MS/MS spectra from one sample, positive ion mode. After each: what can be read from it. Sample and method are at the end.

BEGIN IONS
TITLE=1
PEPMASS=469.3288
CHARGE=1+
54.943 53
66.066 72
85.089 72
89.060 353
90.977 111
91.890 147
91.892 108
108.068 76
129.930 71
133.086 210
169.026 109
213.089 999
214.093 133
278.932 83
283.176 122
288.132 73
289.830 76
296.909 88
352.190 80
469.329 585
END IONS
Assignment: Ion C28H46NaO4+, likely [M+Na]+ of C28H46O4; structure open. Likely class: Prenol lipids. Another ion of the same compound would help confirm this. Elutes at 6.8 min.
Peaks: 169.026 C9H6NaO2+; 213.089 C12H14NaO2+; 469.329 C28H46NaO4+ precursor

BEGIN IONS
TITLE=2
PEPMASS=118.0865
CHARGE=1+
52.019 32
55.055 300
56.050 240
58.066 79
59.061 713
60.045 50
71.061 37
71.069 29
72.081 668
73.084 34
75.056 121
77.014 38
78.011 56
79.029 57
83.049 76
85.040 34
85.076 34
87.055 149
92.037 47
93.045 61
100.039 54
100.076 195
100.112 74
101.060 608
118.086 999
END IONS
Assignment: The ion is C5H12NO2+. Elutes at 7.5 min.
Peaks: 52.019 C3H2N+ (loss of C2H10O2); 55.055 C4H7+ (loss of CH5NO2); 56.050 C3H6N+ (loss of C2H6O2); 58.066 C3H8N+ (loss of C2H4O2); 60.045 C2H6NO+ (loss of C3H6O); 72.081 C4H10N+ (loss of CH2O2); 83.049 C5H7O+ (loss of H2O + NH3); 100.076 C5H10NO+ (loss of H2O); 101.060 C5H9O2+ (loss of NH3); 118.086 C5H12NO2+ precursor

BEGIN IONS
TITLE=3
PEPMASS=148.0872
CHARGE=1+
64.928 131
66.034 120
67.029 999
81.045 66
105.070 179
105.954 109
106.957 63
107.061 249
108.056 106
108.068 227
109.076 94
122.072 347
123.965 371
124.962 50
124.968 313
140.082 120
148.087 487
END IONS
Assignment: Tentative composition C8H10N3+. Elutes at 7.1 min.
Peaks: 66.034 C4H4N+ (loss of C4H6N2); 67.029 C3H3N2+ (loss of C5H7N); 81.045 C4H5N2+ (loss of C4H5N); 107.061 C6H7N2+ (loss of C2H3N); 108.056 C5H6N3+ (loss of C3H4); 108.068 C6H8N2+•; 109.076 C6H9N2+ (loss of C2HN); 122.072 C6H8N3+ (loss of C2H2); 148.087 C8H10N3+ precursor
Possible structures for C8H9N3 [M+H]+ (probability): 5,7-dimethylimidazo[1,2-a]pyrimidine, Cc1cc(C)n2ccnc2n1: 11%; something else: 89%

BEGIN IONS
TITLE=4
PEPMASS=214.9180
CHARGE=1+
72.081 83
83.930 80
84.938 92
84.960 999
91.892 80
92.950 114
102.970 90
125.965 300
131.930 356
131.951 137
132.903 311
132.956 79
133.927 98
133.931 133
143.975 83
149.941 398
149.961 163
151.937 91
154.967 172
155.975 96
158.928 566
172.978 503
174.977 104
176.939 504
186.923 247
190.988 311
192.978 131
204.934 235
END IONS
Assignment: Likely inorganic or metal-containing ion. Elutes at 8.4 min.

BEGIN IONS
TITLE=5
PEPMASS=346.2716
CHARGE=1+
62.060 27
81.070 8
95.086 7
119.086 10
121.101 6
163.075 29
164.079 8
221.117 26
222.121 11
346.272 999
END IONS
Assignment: The ion is C20H37NNaO2+. Another ion of the same compound would help confirm this. Elutes at 5.9 min.

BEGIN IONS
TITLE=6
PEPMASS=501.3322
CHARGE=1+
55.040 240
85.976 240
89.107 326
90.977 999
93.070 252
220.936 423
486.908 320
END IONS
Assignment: By mass alone: 93.070 C7H9+, 89.107 C4H13N2+. Elutes at 6.0 min.

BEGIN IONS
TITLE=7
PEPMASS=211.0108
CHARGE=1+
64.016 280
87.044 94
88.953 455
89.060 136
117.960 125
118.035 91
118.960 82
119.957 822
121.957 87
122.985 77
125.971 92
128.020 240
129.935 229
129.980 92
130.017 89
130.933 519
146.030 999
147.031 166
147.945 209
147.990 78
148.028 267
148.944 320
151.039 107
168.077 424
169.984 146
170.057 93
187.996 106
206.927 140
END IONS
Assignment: Likely inorganic or metal-containing ion. This scan alone may not settle the call. Elutes at 8.4 min.

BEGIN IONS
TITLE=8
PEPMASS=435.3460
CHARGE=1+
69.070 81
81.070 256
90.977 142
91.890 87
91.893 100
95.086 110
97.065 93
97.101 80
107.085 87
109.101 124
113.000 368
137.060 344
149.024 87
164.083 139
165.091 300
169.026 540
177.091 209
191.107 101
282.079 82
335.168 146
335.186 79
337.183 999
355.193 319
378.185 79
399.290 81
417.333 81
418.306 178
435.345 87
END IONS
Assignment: By mass alone: 109.101 C8H13+, 107.085 C8H11+, 97.101 C7H13+, 97.065 C6H9O+, 95.086 C7H11+, 81.070 C6H9+, 69.070 C5H9+. Elutes at 5.9 min.

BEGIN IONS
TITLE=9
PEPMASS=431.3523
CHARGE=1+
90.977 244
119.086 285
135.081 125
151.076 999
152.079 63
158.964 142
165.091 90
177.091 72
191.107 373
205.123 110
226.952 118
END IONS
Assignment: Ion C28H47O3+, likely [M+H]+ of C28H46O3; structure open. Likely class: Prenol lipids. Elutes at 5.9 min.
Peaks: 119.086 C9H11+; 135.081 C9H11O+; 151.076 C9H11O2+; 165.091 C10H13O2+; 177.091 C11H13O2+; 191.107 C12H15O2+; 205.123 C13H17O2+

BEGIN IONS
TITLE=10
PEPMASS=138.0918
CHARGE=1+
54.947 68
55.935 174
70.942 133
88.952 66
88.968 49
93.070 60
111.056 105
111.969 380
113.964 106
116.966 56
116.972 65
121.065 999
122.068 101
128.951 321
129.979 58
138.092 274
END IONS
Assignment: The ion is C8H12NO+. Elutes at 9.1 min.

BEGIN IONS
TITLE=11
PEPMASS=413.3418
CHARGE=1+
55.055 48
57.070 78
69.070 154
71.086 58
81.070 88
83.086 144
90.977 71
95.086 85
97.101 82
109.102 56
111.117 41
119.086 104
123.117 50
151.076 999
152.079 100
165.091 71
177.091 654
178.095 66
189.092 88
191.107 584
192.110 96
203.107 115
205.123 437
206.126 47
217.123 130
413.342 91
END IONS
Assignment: [M+H]+ of C28H44O2; a weak lead is CC(C)=CCCC(C)CCCC(C)=CCCC1(C)CCc2cc(O)c(C)c(C)c2O1 or something close to it. Likely class: Prenol lipids. Elutes at 6.2 min.
Peaks: 55.055 C4H7+; 57.070 C4H9+; 69.070 C5H9+; 71.086 C5H11+; 81.070 C6H9+; 83.086 C6H11+; 95.086 C7H11+; 97.101 C7H13+; 109.102 C8H13+; 111.117 C8H15+; 119.086 C9H11+; 123.117 C9H15+; 151.076 C9H11O2+; 165.091 C10H13O2+; 177.091 C11H13O2+; 189.092 C12H13O2+; 191.107 C12H15O2+; 203.107 C13H15O2+; 205.123 C13H17O2+; 217.123 C14H17O2+; 413.342 C28H45O2+ precursor
Possible structures for C28H44O2 [M+H]+ (probability): CC(C)=CCCC(C)CCCC(C)=CCCC1(C)CCc2cc(O)c(C)c(C)c2O1: 31%; CC(=CCCC1(C)CCc2c(C)c(O)cc(C)c2O1)CCC=C(C)CCCC(C)C: 18%; C=CC(C(C)CCC=C(C)CCCC(C)C)C1(C)CCc2c(C)c(O)cc(C)c2O1: 4%; something else: 47%

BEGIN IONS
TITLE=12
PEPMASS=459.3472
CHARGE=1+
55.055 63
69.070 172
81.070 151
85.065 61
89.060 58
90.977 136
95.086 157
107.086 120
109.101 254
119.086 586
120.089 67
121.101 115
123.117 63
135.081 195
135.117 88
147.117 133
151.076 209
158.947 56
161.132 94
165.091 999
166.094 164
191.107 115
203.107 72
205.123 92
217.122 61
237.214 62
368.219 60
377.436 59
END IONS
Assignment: Ion C29H47O4+, likely [M+H]+ of C29H46O4; structure open. Likely class: Prenol lipids. Elutes at 5.8 min.
Peaks: 55.055 C4H7+; 69.070 C5H9+; 81.070 C6H9+; 85.065 C5H9O+; 95.086 C7H11+; 107.086 C8H11+; 109.101 C8H13+; 119.086 C9H11+; 121.101 C9H13+; 123.117 C9H15+; 135.081 C9H11O+; 135.117 C10H15+; 147.117 C11H15+; 151.076 C9H11O2+; 161.132 C12H17+; 165.091 C10H13O2+; 191.107 C12H15O2+; 203.107 C13H15O2+; 205.123 C13H17O2+; 217.122 C14H17O2+
Possible structures for C29H46O4 [M+H]+ (probability): CC(=CCCC(C)CCCC(C)CCCC1(C)CCc2c(C)c(O)c(C)c(C)c2O1)C(=O)O (in silico): 13%; Cc1c(C)c2c(c(C=O)c1O)CCC(C)(C(=O)CCC(C)CCCC(C)CCCC(C)C)O2: 4%; something else: 83%

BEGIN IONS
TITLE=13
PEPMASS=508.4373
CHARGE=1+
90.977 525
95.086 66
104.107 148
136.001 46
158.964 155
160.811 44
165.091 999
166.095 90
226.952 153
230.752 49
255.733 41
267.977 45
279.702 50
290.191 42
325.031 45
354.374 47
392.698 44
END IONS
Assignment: Tentative composition C31H58NO4+. This scan alone may not settle the call. Elutes at 6.0 min.
Peaks: 95.086 C7H11+; 165.091 C10H13O2+; 354.374 C23H48NO+

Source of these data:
Source: Homo sapiens
Mass spectrometer: Q Exactive
Study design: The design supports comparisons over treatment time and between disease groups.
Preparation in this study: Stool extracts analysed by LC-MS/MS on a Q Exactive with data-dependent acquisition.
Run details: clinical group: inflammatory bowel disease; time: week 0; material: feces
Study: Untargeted Metabolomics Samples UCSD
